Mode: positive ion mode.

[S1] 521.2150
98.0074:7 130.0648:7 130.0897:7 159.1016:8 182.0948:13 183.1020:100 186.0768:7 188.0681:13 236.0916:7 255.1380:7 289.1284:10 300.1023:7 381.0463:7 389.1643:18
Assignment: By mass alone: 159.1016 C8H15O3+, 130.0648 C9H8N+. No formula scored well. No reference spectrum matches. Observed at 3.4 min.

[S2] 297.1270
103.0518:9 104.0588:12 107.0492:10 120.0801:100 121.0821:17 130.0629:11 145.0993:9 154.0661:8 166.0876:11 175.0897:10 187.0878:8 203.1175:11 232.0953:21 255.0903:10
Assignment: By mass alone: 120.0801 C8H10N+, 107.0492 C7H7O+. Possible markers: 120.0801 (phenylalanine immonium). No formula scored well. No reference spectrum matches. Observed at 2.6 min.

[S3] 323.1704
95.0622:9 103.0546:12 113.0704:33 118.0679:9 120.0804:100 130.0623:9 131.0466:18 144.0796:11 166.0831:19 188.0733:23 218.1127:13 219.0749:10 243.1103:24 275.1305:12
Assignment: By mass alone: 120.0804 C8H10N+, 113.0704 C5H9N2O+. Possible markers: 120.0804 (phenylalanine immonium). No formula scored well. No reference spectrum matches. Observed at 0.9 min.

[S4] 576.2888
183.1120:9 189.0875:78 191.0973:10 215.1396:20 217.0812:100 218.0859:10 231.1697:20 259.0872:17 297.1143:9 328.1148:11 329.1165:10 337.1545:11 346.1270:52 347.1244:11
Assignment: Ion formula C24H42N5O11+; adduct and structure open. A better scan would help confirm this. Observed at 2.6 min.

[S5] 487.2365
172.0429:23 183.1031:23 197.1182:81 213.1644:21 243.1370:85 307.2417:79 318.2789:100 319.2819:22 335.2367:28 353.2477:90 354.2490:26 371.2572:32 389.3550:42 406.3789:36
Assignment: Best ion formula, uncertain: C24H39O8S+. A better scan would help confirm this. Observed at 4.4 min.

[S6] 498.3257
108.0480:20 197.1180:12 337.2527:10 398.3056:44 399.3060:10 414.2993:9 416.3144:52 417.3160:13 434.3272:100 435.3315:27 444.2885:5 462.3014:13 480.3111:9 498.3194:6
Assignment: C27H48NO5S+; most likely C27H47NO5S as [M+H]+. No structure assigned. Observed at 4.4 min.

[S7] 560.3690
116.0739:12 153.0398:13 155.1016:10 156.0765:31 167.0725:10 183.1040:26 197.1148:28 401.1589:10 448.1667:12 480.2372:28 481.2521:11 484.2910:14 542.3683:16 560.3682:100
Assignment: By mass alone: 156.0765 C6H10N3O2+. No formula scored well. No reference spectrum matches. Observed at 3.7 min.

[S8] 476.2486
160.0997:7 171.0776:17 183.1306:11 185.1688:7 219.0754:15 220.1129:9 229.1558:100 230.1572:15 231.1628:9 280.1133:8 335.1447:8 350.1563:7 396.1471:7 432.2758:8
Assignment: No formula scored well. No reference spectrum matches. Observed at 3.2 min.

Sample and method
Sample origin: Mus musculus
Acquired on: impact
Study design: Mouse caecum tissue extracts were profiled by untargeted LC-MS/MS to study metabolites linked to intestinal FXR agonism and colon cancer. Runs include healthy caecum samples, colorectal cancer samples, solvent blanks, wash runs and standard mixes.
Sample metadata: health: healthy; material: caecum tissue; extract: methanol-water (1:1); method: C18 RP-UHPLC, Bruker Maxis Impact, positive ESI
Dataset: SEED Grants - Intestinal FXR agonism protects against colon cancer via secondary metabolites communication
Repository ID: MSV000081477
